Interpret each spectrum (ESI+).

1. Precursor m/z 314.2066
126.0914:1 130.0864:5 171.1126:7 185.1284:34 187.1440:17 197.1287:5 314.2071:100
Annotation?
Tentative composition C15H28N3O4+. This spectrum alone may not be enough to confirm it. RT 7.4 min.
Structure candidates for C15H27N3O4 [M+H]+, most likely first: 23% Pro-Val-Val, CC(C)C(NC(=O)C(NC(=O)C1CCCN1)C(C)C)C(=O)O; 77% not listed

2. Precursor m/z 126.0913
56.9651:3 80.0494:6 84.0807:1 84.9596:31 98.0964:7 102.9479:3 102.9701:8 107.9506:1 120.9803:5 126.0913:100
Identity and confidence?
Tentative composition C7H12NO+. This scan alone may not settle the call. RT 7.4 min.

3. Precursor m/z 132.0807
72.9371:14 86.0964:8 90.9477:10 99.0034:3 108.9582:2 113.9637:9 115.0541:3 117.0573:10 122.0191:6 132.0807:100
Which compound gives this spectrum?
Tentative composition C9H10N+. RT 8.1 min.

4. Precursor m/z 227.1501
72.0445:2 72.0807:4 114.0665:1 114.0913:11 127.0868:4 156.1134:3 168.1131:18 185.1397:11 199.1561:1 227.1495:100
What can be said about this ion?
Ion C10H19N4O2+, likely [M+H]+ of C10H18N4O2; structure open. RT 6.7 min.

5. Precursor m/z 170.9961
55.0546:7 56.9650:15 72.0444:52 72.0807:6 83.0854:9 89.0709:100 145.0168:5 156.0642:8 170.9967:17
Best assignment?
No annotation. RT 6.7 min.

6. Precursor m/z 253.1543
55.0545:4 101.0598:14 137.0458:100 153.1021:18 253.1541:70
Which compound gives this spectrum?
Ion formula C13H21N2O3+; adduct and structure open. This scan alone may not settle the call. RT 6.7 min.

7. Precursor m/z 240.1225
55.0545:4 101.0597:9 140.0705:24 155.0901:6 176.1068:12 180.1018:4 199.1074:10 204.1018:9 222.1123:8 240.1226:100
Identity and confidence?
Tentative composition C12H18NO4+. RT 8.1 min.

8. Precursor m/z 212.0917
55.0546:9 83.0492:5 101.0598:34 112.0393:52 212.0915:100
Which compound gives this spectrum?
Ion formula C10H14NO4+; adduct and structure open. This scan alone may not settle the call. RT 6.9 min.

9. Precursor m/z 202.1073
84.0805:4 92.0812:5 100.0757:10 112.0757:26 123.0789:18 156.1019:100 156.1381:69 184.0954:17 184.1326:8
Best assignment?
Precursor loses CH2O2 to 156.1019. Low-mass fragments fit 156.1019 C8H14NO2+, 112.0757 C6H10NO+, 100.0757 C5H10NO+. RT 7.9 min.

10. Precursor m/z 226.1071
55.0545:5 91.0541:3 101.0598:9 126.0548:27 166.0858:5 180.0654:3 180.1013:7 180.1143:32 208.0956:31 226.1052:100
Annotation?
Precursor loses H2O to 208.0956, CH2O2 to 180.1013, C2H6O to 180.0654, C2H4O2 to 166.0858. Low-mass fragments fit 126.0548 C6H8NO2+, 101.0598 C5H9O2+, 55.0545 C4H7+. RT 8.6 min.

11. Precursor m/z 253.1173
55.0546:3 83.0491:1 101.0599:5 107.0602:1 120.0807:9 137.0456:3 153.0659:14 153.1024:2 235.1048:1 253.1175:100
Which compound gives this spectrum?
Ion C12H17N2O4+, likely [M+H]+ of C12H16N2O4; structure open. This scan alone may not settle the call. RT 6.9 min.
Structure candidates for C12H16N2O4 [M+H]+, most likely first: 36% CC(N)C(=O)NC(Cc1ccc(O)cc1)C(=O)O; 64% not listed

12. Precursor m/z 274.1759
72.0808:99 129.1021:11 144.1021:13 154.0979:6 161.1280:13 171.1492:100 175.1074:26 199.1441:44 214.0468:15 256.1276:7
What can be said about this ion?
Tentatively Val-Val-Gly, CC(C)C(N)C(=O)NC(C(=O)NCC(=O)O)C(C)C or a related isomer (C12H23N3O4, [M+H]+). RT 6.7 min.
Structure candidates for C12H23N3O4 [M+H]+, most likely first: 54% Val-Val-Gly, CC(C)C(N)C(=O)NC(C(=O)NCC(=O)O)C(C)C; 46% not listed

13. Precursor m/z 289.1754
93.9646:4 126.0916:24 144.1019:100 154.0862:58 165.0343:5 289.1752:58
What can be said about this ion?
Main product ions: 154.0862 C8H12NO2+, 144.1019 C7H14NO2+, 126.0916 C7H12NO+. Tentative composition C13H25N2O5+. RT 7.4 min.

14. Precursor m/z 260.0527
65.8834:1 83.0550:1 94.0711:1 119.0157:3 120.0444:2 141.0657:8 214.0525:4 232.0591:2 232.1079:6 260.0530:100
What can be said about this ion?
Ion formula C11H11NNaO5+; adduct and structure open. Another ion of the same compound would help confirm this. RT 8.3 min.

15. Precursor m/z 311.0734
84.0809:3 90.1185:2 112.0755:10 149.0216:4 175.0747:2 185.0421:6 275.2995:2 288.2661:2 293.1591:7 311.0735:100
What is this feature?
Precursor loses C6H10O5 to 149.0216. Low-mass fragments fit 84.0809 C5H10N+. Commonly read as 84.0809 (lysine or pipecolate immonium), though other structures fit. RT 7.6 min.

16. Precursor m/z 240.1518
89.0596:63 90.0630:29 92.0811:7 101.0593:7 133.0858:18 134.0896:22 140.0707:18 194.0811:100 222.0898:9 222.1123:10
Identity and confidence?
Tentative composition C10H23O6+. What was isolated is the M+1 isotope of that ion. RT 8.0 min.

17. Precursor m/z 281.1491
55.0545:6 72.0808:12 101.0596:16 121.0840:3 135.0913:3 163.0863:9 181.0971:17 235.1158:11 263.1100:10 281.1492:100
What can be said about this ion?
Tentative composition C14H21N2O4+. RT 7.4 min.

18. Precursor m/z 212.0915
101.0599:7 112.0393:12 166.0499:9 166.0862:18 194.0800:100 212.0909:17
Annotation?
Main product ions: 166.0862 C9H12NO2+, 166.0499 C8H8NO3+, 112.0393 C5H6NO2+, 101.0599 C5H9O2+. Ion formula C10H14NO4+; adduct and structure open. May be an in-source fragment. RT 7.8 min.

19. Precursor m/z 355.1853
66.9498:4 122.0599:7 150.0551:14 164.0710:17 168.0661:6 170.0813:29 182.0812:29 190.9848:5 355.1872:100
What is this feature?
Formula candidates: C17H27N2O6+ 0.23. Low-mass fragments fit 170.0813 C8H12NO3+, 122.0599 C7H8NO+. RT 7.5 min.

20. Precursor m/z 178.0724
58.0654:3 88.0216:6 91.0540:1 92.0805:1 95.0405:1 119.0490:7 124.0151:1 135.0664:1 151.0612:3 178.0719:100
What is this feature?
Tentative composition C7H8N5O+. Another ion of the same compound would help confirm this. RT 6.9 min.

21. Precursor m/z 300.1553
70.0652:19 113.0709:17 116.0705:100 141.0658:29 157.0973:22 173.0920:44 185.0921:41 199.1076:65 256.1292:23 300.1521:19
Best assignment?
Ion C13H22N3O5+, likely [M+H]+ of C13H21N3O5; structure open. RT 6.6 min.
Structure candidates, most likely first: 15% Thr-Thr-Pro, CC(O)C(N)C(=O)NC(C(=O)N1CCCC1C(=O)O)C(C)O as [M+H-H2O]+; 4% CC=C(N)C(=O)NC(C(=O)N1CCCC1C(=O)O)C(C)O as [M+H]+ (in silico); 81% not listed

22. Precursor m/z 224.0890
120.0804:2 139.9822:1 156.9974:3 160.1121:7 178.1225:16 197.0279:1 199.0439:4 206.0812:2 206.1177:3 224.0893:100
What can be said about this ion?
Ion formula C9H15NNaO4+; adduct and structure open. Another ion of the same compound would help confirm this. RT 7.9 min.

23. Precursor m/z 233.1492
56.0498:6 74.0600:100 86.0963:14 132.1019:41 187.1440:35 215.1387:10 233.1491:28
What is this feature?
Ion C10H21N2O4+, likely [M+H]+ of C10H20N2O4; structure open. Likely class: Carboxylic acids and derivatives. RT 7.3 min.
Structure candidates for C10H20N2O4 [M+H]+, most likely first: 30% Threonylleucine, CC(C)CC(NC(=O)C(N)C(C)O)C(=O)O; 10% Thr-Ile, CCC(C)C(NC(=O)C(N)C(C)O)C(=O)O; 60% not listed

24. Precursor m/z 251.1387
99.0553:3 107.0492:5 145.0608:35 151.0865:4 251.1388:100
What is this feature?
Tentative composition C13H19N2O3+. RT 7.0 min.

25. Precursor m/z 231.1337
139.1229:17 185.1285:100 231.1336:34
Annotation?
[M+H]+ of C10H18N2O4; best candidate, uncertain: CC(C)C(NN1CCCC1C(=O)O)C(=O)O. Likely class: Carboxylic acids and derivatives. RT 7.6 min.
Structure candidates for C10H18N2O4 [M+H]+, most likely first: 68% CC(C)C(NN1CCCC1C(=O)O)C(=O)O; 6% 2-(1-carboxybutyldiazenyl)pentanoic acid, CCCC(N=NC(CCC)C(=O)O)C(=O)O; 26% not listed

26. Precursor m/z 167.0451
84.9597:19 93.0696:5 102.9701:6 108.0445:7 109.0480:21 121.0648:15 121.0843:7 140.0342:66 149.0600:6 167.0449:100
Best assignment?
Ion C7H7N2O3+, likely [M+H]+ of C7H6N2O3; structure open. This scan alone may not settle the call. RT 7.8 min.
Structure candidates for C7H6N2O3 [M+H]+, most likely first: 14% 6-carbamoylpyridine-2-carboxylic acid, NC(=O)c1cccc(C(=O)O)n1; 86% not listed

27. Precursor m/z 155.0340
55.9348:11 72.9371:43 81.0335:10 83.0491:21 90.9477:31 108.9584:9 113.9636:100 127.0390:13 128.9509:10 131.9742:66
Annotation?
Tentative composition C7H7O4+. May be an in-source fragment. Much of the strong signal is not assigned to this ion. RT 6.8 min.

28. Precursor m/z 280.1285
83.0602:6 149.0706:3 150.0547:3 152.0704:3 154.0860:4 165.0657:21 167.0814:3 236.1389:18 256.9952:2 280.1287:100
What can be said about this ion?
Tentatively Gly-Gly-Phe, NCC(=O)NCC(=O)NC(Cc1ccccc1)C(=O)O or a related isomer (C13H17N3O4, [M+H]+). This scan alone may not settle the call. RT 8.5 min.
Structure candidates for C13H17N3O4 [M+H]+, most likely first: 53% Gly-Gly-Phe, NCC(=O)NCC(=O)NC(Cc1ccccc1)C(=O)O; 47% not listed

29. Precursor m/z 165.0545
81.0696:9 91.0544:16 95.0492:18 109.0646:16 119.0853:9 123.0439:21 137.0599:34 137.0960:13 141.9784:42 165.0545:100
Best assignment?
Assigned ions: 137.0599 C8H9O2+, 123.0439 C7H7O2+. Ion formula C9H9O3+; adduct and structure open. RT 7.9 min.

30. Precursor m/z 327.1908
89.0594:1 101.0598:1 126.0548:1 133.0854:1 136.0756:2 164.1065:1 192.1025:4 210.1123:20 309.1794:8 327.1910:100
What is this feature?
Precursor loses H2O to 309.1794. Low-mass fragments fit 164.1065 C10H14NO+, 136.0756 C8H10NO+, 126.0548 C6H8NO2+. RT 8.6 min.

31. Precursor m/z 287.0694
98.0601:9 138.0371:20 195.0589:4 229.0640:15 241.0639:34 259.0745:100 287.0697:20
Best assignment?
Peaks explained: 259.0745 C10H15N2O4S+, 241.0639 C10H13N2O3S+. Ion C11H15N2O5S+, likely [M+H]+ of C11H14N2O5S; structure open. RT 7.7 min.

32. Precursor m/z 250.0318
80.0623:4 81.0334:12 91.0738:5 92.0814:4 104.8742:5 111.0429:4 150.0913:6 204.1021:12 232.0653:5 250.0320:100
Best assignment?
Tentative composition C9H9NNaO6+. Another ion of the same compound would help confirm this. RT 7.4 min.

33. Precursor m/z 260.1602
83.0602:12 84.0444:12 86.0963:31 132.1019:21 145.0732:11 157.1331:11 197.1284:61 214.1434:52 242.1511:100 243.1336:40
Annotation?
Ion C11H22N3O4+, likely [M+H]+ of C11H21N3O4; structure open. Likely class: Carboxylic acids and derivatives. RT 7.2 min.
Structure candidates for C11H21N3O4 [M+H]+, most likely first: 10% Gln-Ile, CCC(C)C(NC(=O)C(N)CCC(N)=O)C(=O)O; 6% Gln-Leu, CC(C)CC(NC(=O)C(N)CCC(N)=O)C(=O)O; 84% not listed

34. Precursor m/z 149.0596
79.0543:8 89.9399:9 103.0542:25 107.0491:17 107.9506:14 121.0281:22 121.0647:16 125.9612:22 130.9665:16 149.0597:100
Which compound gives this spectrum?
Ion C9H9O2+, likely [M+H]+ of C9H8O2; structure open. RT 7.1 min.

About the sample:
Organism or sample type: Homo sapiens
Extract: lyophilized
Treatment: vegan diet
Material: stool
Method: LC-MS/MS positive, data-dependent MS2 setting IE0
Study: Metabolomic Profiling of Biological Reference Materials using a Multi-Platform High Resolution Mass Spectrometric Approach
